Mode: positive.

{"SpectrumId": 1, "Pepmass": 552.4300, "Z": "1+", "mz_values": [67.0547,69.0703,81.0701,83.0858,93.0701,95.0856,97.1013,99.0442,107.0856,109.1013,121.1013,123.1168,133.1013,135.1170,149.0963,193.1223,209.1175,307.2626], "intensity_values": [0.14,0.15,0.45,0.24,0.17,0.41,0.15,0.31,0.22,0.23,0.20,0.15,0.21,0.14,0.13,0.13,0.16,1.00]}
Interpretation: Small ions: 135.1170 C10H15+, 123.1168 C9H15+, 109.1013 C8H13+, 107.0856 C8H11+, 99.0442 C5H7O2+, 97.1013 C7H13+, 95.0856 C7H11+, 93.0701 C7H9+, 83.0858 C6H11+, 81.0701 C6H9+, 69.0703 C5H9+, 67.0547 C5H7+. Retention time: 5.8 min.

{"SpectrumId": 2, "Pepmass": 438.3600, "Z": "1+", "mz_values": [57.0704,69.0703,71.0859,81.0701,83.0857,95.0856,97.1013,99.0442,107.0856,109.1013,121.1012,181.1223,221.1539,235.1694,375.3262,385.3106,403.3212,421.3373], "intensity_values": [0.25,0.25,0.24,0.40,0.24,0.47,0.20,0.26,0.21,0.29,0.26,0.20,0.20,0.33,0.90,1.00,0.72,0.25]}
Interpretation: C26H48NO4+; most likely C26H44O4 as [M+NH4]+. No structure assigned. A better scan would help confirm this. Estimated probability 0.82. Retention time: 5.8 min.
Peak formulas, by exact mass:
  57.0704 C4H9+
  69.0703 C5H9+
  71.0859 C5H11+
  81.0701 C6H9+
  83.0857 C6H11+
  95.0856 C7H11+
  97.1013 C7H13+
  99.0442 C5H7O2+
  107.0856 C8H11+
  109.1013 C8H13+
  181.1223 C11H17O2+
  221.1539 C14H21O2+
  235.1694 C15H23O2+
  375.3262 C25H43O2+
  385.3106 C26H41O2+
  403.3212 C26H43O3+

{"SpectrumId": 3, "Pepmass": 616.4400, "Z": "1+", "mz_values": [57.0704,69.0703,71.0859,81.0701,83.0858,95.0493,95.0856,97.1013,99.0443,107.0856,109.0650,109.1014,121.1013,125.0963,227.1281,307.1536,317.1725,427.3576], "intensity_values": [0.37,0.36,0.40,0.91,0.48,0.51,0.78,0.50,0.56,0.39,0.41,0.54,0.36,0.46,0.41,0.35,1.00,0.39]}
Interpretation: Small ions: 109.1014 C8H13+, 109.0650 C7H9O+, 107.0856 C8H11+, 99.0443 C5H7O2+, 97.1013 C7H13+, 95.0856 C7H11+, 95.0493 C6H7O+, 83.0858 C6H11+, 81.0701 C6H9+, 71.0859 C5H11+, 69.0703 C5H9+, 57.0704 C4H9+. Retention time: 5.8 min.

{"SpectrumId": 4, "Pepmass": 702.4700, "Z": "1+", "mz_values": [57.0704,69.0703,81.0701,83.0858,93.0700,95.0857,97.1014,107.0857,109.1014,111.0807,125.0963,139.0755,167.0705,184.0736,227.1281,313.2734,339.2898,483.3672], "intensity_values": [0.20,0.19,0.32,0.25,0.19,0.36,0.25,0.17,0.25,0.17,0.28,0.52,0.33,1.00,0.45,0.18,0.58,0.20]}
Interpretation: Ion formula probably C37H69NO9P+. Estimated probability 0.58. Retention time: 5.8 min.
Peak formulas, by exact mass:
  57.0704 C4H9+
  69.0703 C5H9+
  81.0701 C6H9+
  83.0858 C6H11+
  93.0700 C7H9+
  95.0857 C7H11+
  97.1014 C7H13+
  107.0857 C8H11+
  109.1014 C8H13+
  111.0807 C7H11O+
  139.0755 C8H11O2+
  167.0705 C9H11O3+
  184.0736 C5H15NO4P+
  227.1281 C12H19O4+
  313.2734 C19H37O3+
  339.2898 C21H39O3+
  483.3672 C28H51O6+

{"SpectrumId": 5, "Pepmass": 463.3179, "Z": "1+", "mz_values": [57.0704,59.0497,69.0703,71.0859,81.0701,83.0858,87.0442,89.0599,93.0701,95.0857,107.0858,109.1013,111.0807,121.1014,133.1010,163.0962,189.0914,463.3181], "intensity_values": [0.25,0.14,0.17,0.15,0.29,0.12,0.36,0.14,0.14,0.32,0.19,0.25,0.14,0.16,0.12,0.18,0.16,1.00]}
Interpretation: C29H44NaO3+; most likely C29H44O3 as [M+Na]+. No structure assigned. This ion alone may not settle the call. Estimated probability 0.73. Retention time: 5.8 min.
Peak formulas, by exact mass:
  57.0704 C4H9+
  59.0497 C3H7O+
  69.0703 C5H9+
  71.0859 C5H11+
  81.0701 C6H9+
  83.0858 C6H11+
  87.0442 C4H7O2+
  93.0701 C7H9+
  95.0857 C7H11+
  107.0858 C8H11+
  109.1013 C8H13+
  111.0807 C7H11O+
  189.0914 C12H13O2+
  463.3181 precursor

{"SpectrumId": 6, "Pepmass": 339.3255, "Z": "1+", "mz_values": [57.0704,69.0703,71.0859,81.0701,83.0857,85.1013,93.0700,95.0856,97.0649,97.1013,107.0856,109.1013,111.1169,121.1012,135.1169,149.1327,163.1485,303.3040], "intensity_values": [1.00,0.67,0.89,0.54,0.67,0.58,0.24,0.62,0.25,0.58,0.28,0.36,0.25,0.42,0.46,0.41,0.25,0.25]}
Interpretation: Tentatively 8-hydroxydocosanoic acid, CCCCCCCCCCCCCCC(O)CCCCCCC(=O)O or a related isomer (C22H44O3, [M+H-H2O]+). Class: Fatty Acyls. Estimated probability 0.51. Retention time: 5.8 min.
Peak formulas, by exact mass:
  57.0704 C4H9+
  69.0703 C5H9+
  71.0859 C5H11+
  81.0701 C6H9+
  83.0857 C6H11+
  85.1013 C6H13+
  93.0700 C7H9+
  95.0856 C7H11+
  97.0649 C6H9O+
  97.1013 C7H13+
  107.0856 C8H11+
  109.1013 C8H13+
  111.1169 C8H15+
  135.1169 C10H15+
  149.1327 C11H17+
  163.1485 C12H19+
  303.3040 C22H39+

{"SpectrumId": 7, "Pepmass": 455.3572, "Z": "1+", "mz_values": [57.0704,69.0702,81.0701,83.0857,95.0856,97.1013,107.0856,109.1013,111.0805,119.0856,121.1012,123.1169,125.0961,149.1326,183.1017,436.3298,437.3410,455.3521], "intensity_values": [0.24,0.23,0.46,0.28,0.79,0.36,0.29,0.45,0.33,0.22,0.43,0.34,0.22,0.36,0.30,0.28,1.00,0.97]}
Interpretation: Small ions: 149.1326 C11H17+, 123.1169 C9H15+, 119.0856 C9H11+, 111.0805 C7H11O+, 109.1013 C8H13+, 107.0856 C8H11+, 97.1013 C7H13+, 95.0856 C7H11+, 83.0857 C6H11+, 81.0701 C6H9+, 69.0702 C5H9+, 57.0704 C4H9+. Retention time: 5.8 min.

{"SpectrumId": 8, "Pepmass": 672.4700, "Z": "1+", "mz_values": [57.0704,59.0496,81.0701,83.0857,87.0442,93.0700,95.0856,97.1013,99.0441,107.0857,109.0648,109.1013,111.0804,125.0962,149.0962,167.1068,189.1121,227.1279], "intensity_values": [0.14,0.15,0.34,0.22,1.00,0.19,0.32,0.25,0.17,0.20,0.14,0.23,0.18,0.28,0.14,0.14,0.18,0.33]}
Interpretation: Ion formula probably C36H66NO10+. Retention time: 5.7 min.
Peak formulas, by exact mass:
  57.0704 C4H9+
  59.0496 C3H7O+
  81.0701 C6H9+
  83.0857 C6H11+
  87.0442 C4H7O2+
  93.0700 C7H9+
  95.0856 C7H11+
  97.1013 C7H13+
  99.0441 C5H7O2+
  107.0857 C8H11+
  109.0648 C7H9O+
  109.1013 C8H13+
  111.0804 C7H11O+
  167.1068 C10H15O2+
  189.1121 C9H17O4+
  227.1279 C12H19O4+

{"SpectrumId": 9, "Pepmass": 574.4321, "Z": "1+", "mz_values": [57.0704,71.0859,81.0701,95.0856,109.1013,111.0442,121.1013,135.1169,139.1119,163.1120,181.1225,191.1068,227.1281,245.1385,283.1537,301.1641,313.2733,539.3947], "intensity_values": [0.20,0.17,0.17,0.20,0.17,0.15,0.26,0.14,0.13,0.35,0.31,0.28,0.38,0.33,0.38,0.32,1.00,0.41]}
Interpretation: Ion formula probably C31H60NO8+. Retention time: 5.8 min.
Peak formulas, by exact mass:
  57.0704 C4H9+
  71.0859 C5H11+
  81.0701 C6H9+
  95.0856 C7H11+
  109.1013 C8H13+
  111.0442 C6H7O2+
  135.1169 C10H15+
  139.1119 C9H15O+
  163.1120 C11H15O+
  181.1225 C11H17O2+
  191.1068 C12H15O2+
  227.1281 C12H19O4+
  245.1385 C12H21O5+
  283.1537 C15H23O5+
  301.1641 C15H25O6+
  313.2733 C19H37O3+
  539.3947 C31H55O7+

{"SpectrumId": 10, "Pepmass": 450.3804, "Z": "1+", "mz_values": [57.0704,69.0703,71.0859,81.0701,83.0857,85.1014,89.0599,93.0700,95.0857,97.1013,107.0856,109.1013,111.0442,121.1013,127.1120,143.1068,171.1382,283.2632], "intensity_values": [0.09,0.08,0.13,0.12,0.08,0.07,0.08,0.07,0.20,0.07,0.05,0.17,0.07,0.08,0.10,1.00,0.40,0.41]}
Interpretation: Ion formula probably C24H52NO6+. Estimated probability 0.59. Retention time: 5.8 min.
Candidates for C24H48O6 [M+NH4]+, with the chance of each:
  2-[2-[2-(2-decoxyethoxy)ethoxy]ethoxy]ethyl hexanoate, CCCCCCCCCCOCCOCCOCCOCCOC(=O)CCCCC 38%
  something else 62%
Peak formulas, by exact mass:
  57.0704 C4H9+
  69.0703 C5H9+
  71.0859 C5H11+
  81.0701 C6H9+
  83.0857 C6H11+
  85.1014 C6H13+
  93.0700 C7H9+
  95.0857 C7H11+
  97.1013 C7H13+
  107.0856 C8H11+
  109.1013 C8H13+
  111.0442 C6H7O2+
  127.1120 C8H15O+
  143.1068 C8H15O2+
  171.1382 C10H19O2+

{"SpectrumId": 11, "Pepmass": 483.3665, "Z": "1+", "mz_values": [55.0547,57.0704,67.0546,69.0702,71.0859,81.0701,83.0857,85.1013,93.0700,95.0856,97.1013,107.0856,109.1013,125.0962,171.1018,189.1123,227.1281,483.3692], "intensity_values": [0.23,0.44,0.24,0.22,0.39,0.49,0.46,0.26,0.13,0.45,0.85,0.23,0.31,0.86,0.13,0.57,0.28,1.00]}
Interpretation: Ion formula probably C28H51O6+. May be an in-source fragment. Estimated probability 0.84. Retention time: 5.8 min.
Peak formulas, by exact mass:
  55.0547 C4H7+
  57.0704 C4H9+
  67.0546 C5H7+
  69.0702 C5H9+
  71.0859 C5H11+
  81.0701 C6H9+
  83.0857 C6H11+
  85.1013 C6H13+
  93.0700 C7H9+
  95.0856 C7H11+
  97.1013 C7H13+
  107.0856 C8H11+
  109.1013 C8H13+
  171.1018 C9H15O3+
  189.1123 C9H17O4+
  227.1281 C12H19O4+
  483.3692 precursor

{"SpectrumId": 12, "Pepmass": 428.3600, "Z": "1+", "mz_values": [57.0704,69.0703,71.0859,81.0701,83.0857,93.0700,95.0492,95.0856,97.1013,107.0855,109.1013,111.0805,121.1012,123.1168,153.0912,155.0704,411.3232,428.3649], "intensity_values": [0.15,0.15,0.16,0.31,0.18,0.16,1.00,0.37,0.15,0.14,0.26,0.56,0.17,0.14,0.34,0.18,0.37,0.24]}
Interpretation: Small ions: 155.0704 C8H11O3+, 123.1168 C9H15+, 111.0805 C7H11O+, 109.1013 C8H13+, 107.0855 C8H11+, 97.1013 C7H13+, 95.0856 C7H11+, 95.0492 C6H7O+, 93.0700 C7H9+, 83.0857 C6H11+, 81.0701 C6H9+, 71.0859 C5H11+, 69.0703 C5H9+, 57.0704 C4H9+. Retention time: 5.8 min.

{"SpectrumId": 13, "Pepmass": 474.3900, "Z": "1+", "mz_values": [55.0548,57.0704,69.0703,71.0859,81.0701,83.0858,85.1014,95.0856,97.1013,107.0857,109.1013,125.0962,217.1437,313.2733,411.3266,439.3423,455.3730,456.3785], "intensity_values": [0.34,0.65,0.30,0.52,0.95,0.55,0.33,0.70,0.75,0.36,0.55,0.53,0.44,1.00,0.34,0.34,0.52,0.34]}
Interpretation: Precursor loses H2O to 456.3785. Tentative formulas, best first: C25H52N3O5+ 0.86. Top candidate: [M+H]+ of C25H51N3O5. Under C25H52N3O5+: fragment formulas: 456.3785 C25H50N3O4+, 313.2733 C19H37O3+, 217.1437 C11H21O4+, 109.1013 C8H13+, 107.0857 C8H11+, 97.1013 C7H13+, 95.0856 C7H11+, 85.1014 C6H13+, 83.0858 C6H11+, 81.0701 C6H9+, 71.0859 C5H11+, 69.0703 C5H9+, 57.0704 C4H9+, 55.0548 C4H7+. Retention time: 5.8 min.

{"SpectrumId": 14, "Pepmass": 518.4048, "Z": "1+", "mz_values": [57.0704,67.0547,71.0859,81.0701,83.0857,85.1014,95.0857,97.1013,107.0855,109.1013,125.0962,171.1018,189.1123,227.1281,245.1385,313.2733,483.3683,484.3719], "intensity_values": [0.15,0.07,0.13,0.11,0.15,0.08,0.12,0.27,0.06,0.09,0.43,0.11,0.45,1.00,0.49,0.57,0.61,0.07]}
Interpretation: Ion formula probably C28H56NO7+. Retention time: 5.8 min.
Peak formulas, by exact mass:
  57.0704 C4H9+
  67.0547 C5H7+
  71.0859 C5H11+
  81.0701 C6H9+
  83.0857 C6H11+
  85.1014 C6H13+
  95.0857 C7H11+
  97.1013 C7H13+
  107.0855 C8H11+
  109.1013 C8H13+
  171.1018 C9H15O3+
  189.1123 C9H17O4+
  227.1281 C12H19O4+
  245.1385 C12H21O5+
  313.2733 C19H37O3+
  483.3683 C28H51O6+

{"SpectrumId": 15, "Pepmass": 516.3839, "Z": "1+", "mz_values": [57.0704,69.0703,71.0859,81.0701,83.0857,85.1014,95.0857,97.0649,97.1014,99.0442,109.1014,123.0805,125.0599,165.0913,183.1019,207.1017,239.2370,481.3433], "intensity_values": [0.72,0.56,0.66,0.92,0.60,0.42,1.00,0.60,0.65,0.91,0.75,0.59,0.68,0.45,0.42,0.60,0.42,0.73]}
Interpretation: Small ions: 125.0599 C7H9O2+, 109.1014 C8H13+, 99.0442 C5H7O2+, 97.1014 C7H13+, 97.0649 C6H9O+, 95.0857 C7H11+, 85.1014 C6H13+, 83.0857 C6H11+, 81.0701 C6H9+, 71.0859 C5H11+, 69.0703 C5H9+, 57.0704 C4H9+. Retention time: 5.9 min.

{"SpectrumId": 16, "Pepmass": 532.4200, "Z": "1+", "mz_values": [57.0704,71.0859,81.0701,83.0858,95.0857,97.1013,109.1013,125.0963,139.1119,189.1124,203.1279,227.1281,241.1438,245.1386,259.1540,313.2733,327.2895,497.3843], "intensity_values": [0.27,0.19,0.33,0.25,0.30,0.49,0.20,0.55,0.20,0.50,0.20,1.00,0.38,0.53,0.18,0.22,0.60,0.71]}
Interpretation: Ion formula probably C29H58NO7+. Retention time: 5.9 min.
Peak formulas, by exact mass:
  57.0704 C4H9+
  71.0859 C5H11+
  81.0701 C6H9+
  83.0858 C6H11+
  95.0857 C7H11+
  97.1013 C7H13+
  109.1013 C8H13+
  139.1119 C9H15O+
  189.1124 C9H17O4+
  203.1279 C10H19O4+
  227.1281 C12H19O4+
  241.1438 C13H21O4+
  245.1386 C12H21O5+
  259.1540 C13H23O5+
  313.2733 C19H37O3+
  327.2895 C20H39O3+
  497.3843 C29H53O6+

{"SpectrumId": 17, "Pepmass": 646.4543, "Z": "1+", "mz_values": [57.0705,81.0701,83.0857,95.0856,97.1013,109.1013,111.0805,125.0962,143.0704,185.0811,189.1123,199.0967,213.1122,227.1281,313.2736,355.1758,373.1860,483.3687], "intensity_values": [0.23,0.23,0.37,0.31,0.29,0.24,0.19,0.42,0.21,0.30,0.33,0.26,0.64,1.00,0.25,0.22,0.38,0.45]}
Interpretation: Ion formula probably C34H64NO10+. Retention time: 5.8 min.
Peak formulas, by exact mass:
  57.0705 C4H9+
  81.0701 C6H9+
  83.0857 C6H11+
  95.0856 C7H11+
  97.1013 C7H13+
  109.1013 C8H13+
  111.0805 C7H11O+
  143.0704 C7H11O3+
  185.0811 C9H13O4+
  189.1123 C9H17O4+
  199.0967 C10H15O4+
  213.1122 C11H17O4+
  227.1281 C12H19O4+
  313.2736 C19H37O3+
  355.1758 C18H27O7+
  373.1860 C18H29O8+
  483.3687 C28H51O6+

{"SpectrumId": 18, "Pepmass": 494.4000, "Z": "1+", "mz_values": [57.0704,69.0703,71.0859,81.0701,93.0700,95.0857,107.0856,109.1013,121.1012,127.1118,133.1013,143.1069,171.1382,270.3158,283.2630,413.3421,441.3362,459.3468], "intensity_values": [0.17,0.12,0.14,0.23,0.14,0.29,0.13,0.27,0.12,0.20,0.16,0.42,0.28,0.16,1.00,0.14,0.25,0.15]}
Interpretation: Tentative formulas, best first: C33H52NO2+ 0.64. Under C33H52NO2+: assigned ions: 413.3421 C28H45O2+, 283.2630 C18H35O2+, 270.3158 C18H40N+, 171.1382 C10H19O2+, 143.1069 C8H15O2+, 127.1118 C8H15O+, 109.1013 C8H13+, 107.0856 C8H11+, 95.0857 C7H11+, 93.0700 C7H9+, 81.0701 C6H9+, 71.0859 C5H11+, 69.0703 C5H9+, 57.0704 C4H9+. Retention time: 5.8 min.

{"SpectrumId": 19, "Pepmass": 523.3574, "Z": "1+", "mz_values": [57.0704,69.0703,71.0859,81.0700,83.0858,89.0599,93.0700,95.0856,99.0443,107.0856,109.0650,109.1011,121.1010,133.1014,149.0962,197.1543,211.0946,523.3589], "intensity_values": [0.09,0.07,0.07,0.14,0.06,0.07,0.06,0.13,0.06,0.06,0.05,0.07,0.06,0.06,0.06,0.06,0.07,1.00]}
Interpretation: Ion formula probably C28H52NaO7+. Retention time: 5.8 min.
Peak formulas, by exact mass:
  57.0704 C4H9+
  69.0703 C5H9+
  71.0859 C5H11+
  81.0700 C6H9+
  83.0858 C6H11+
  93.0700 C7H9+
  95.0856 C7H11+
  99.0443 C5H7O2+
  107.0856 C8H11+
  109.0650 C7H9O+
  109.1011 C8H13+
  197.1543 C12H21O2+
  211.0946 C9H16NaO4+
  523.3589 precursor

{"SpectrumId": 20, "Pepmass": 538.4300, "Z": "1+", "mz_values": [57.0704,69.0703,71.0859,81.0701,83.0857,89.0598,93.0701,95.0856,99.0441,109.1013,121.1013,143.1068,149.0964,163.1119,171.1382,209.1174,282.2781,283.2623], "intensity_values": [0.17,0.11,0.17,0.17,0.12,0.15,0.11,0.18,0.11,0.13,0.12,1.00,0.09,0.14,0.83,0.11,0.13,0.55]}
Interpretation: C28H60NO8+; most likely C28H56O8 as [M+NH4]+. No structure assigned. A better scan would help confirm this. Estimated probability 0.71. Retention time: 5.8 min.
Peak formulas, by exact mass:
  57.0704 C4H9+
  69.0703 C5H9+
  71.0859 C5H11+
  81.0701 C6H9+
  83.0857 C6H11+
  93.0701 C7H9+
  95.0856 C7H11+
  99.0441 C5H7O2+
  109.1013 C8H13+
  143.1068 C8H15O2+
  163.1119 C11H15O+
  171.1382 C10H19O2+
  209.1174 C12H17O3+
  282.2781 C18H36NO+
  283.2623 C18H35O2+

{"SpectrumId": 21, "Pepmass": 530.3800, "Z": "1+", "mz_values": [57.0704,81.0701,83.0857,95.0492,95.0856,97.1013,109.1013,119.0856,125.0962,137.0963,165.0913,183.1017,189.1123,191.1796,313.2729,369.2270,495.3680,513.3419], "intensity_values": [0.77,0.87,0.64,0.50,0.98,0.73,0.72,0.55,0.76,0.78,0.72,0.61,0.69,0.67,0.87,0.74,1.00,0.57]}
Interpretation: Ion formula probably C30H53NNaO5+. This ion alone may not settle the call. Estimated probability 0.70. Retention time: 5.8 min.
Peak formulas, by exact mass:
  57.0704 C4H9+
  81.0701 C6H9+
  83.0857 C6H11+
  95.0492 C6H7O+
  95.0856 C7H11+
  97.1013 C7H13+
  109.1013 C8H13+
  119.0856 C9H11+
  137.0963 C9H13O+
  165.0913 C10H13O2+
  183.1017 C10H15O3+
  189.1123 C9H17O4+
  191.1796 C14H23+
  313.2729 C19H37O3+

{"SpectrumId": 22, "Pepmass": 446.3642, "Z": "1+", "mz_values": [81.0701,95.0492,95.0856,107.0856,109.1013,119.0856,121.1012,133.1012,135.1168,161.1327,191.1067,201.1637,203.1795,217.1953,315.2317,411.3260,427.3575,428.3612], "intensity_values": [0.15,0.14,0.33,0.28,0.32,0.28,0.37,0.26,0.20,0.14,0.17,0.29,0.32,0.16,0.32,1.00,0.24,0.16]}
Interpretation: Precursor loses H2O + NH3 to 411.3260. Small ions: 161.1327 C12H17+, 135.1168 C10H15+, 119.0856 C9H11+, 109.1013 C8H13+, 107.0856 C8H11+, 95.0856 C7H11+, 95.0492 C6H7O+, 81.0701 C6H9+. Tentative formulas, best first: C28H48NO3+ 0.45. Retention time: 5.8 min.

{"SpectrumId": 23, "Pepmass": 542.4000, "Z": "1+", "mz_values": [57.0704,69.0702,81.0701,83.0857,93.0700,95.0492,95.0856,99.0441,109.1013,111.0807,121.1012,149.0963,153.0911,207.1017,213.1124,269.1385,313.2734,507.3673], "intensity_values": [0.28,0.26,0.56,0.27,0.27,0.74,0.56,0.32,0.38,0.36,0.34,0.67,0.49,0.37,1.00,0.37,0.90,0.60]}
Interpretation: Small ions: 111.0807 C7H11O+, 109.1013 C8H13+, 99.0441 C5H7O2+, 95.0856 C7H11+, 95.0492 C6H7O+, 93.0700 C7H9+, 83.0857 C6H11+, 81.0701 C6H9+, 69.0702 C5H9+, 57.0704 C4H9+. Retention time: 5.8 min.

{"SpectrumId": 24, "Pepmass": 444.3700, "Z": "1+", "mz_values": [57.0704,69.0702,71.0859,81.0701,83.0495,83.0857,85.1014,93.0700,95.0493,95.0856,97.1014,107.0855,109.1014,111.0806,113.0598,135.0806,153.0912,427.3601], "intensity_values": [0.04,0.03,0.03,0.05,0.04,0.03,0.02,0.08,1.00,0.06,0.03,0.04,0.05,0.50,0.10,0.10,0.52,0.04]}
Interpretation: Ion formula probably C25H50NO5+. Estimated probability 0.69. Retention time: 5.8 min.
Peak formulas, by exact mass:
  81.0701 C6H9+
  83.0495 C5H7O+
  93.0700 C7H9+
  95.0493 C6H7O+
  95.0856 C7H11+
  107.0855 C8H11+
  109.1014 C8H13+
  111.0806 C7H11O+
  113.0598 C6H9O2+
  153.0912 C9H13O2+

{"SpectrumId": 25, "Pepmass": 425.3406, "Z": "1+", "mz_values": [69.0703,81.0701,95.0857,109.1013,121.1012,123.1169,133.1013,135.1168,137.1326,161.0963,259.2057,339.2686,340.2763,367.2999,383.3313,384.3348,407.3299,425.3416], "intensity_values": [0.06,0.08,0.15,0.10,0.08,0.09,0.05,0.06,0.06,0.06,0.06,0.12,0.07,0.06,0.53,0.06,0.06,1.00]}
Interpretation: Ion formula C29H45O2+; adduct and structure open. A better scan would help confirm this. Estimated probability 0.96. Retention time: 5.9 min.
Peak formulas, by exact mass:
  69.0703 C5H9+
  81.0701 C6H9+
  95.0857 C7H11+
  109.1013 C8H13+
  123.1169 C9H15+
  135.1168 C10H15+
  137.1326 C10H17+
  161.0963 C11H13O+
  259.2057 C18H27O+
  339.2686 C24H35O+
  340.2763 C24H36O+•
  367.2999 C26H39O+
  383.3313 C27H43O+
  407.3299 C29H43O+
  425.3416 precursor

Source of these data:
Organism or sample type: Homo sapiens
Mass spectrometer: Q Exactive
This injection: extract: ethanol-water (9:1); method: C18 positive ESI, Q Exactive; clinical group: healthy; material: vagina
Title: Amerindians UrbanizationGradient
Keywords: feces, urine, skin, urban
